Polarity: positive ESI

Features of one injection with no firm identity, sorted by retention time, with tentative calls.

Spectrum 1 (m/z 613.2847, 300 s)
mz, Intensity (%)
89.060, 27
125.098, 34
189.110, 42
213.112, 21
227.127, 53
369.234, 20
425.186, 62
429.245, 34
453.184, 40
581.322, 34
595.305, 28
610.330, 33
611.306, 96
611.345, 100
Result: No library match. No confident formula. By mass alone: 89.060 C4H9O2+.

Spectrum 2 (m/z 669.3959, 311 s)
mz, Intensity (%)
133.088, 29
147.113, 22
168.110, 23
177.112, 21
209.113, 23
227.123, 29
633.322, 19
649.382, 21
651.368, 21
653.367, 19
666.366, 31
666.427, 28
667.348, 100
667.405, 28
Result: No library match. No confident formula. By mass alone: 147.113 C6H15N2O2+.

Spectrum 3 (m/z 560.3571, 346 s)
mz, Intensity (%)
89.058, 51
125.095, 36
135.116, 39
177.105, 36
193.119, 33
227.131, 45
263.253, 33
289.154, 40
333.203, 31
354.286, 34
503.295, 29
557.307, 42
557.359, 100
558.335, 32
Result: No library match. No confident formula. By mass alone: 135.116 C10H15+.

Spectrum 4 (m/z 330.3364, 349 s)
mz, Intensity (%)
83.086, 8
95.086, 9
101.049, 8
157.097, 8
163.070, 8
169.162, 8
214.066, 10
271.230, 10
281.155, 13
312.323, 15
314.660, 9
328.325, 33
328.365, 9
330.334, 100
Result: Best ion formula, uncertain: C20H44NO2+.

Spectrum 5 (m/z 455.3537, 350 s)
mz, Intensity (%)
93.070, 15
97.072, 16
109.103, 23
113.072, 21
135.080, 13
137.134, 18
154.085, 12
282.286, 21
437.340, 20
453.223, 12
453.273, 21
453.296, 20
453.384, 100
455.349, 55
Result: Best ion formula, uncertain: C30H47O3+. This scan alone may not settle the call. Some main peaks are unassigned, so the spectrum may be mixed.

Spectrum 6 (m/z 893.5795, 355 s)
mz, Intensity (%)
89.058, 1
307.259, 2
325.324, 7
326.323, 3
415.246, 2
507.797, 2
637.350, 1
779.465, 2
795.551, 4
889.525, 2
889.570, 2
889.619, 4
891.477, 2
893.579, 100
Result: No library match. No confident formula.

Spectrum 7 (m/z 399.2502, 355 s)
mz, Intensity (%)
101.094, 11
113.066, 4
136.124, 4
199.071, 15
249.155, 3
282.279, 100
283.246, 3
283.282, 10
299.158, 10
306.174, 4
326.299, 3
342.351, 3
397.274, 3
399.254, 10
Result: Best ion formula, uncertain: C18H40O7P+.

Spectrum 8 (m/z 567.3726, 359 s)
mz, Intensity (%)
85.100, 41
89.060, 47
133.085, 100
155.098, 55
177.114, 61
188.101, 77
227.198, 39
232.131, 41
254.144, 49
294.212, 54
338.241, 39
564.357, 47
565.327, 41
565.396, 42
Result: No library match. No confident formula. By mass alone: 89.060 C4H9O2+, 85.100 C6H13+.

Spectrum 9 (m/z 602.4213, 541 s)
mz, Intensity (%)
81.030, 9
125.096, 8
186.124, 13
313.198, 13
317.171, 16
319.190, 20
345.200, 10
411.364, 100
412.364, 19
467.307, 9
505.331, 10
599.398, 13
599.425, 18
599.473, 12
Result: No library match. No confident formula. By mass alone: 125.096 C8H13O+.

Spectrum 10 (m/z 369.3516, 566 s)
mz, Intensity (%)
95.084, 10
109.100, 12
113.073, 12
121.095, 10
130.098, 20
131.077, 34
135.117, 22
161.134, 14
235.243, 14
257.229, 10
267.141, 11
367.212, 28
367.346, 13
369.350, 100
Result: The ion is C27H45+. This scan alone may not settle the call.

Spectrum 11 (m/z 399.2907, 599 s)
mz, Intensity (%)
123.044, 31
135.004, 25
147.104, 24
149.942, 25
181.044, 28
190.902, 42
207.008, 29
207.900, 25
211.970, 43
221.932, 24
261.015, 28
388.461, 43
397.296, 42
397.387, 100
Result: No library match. No confident formula. By mass alone: 123.044 C7H7O2+.
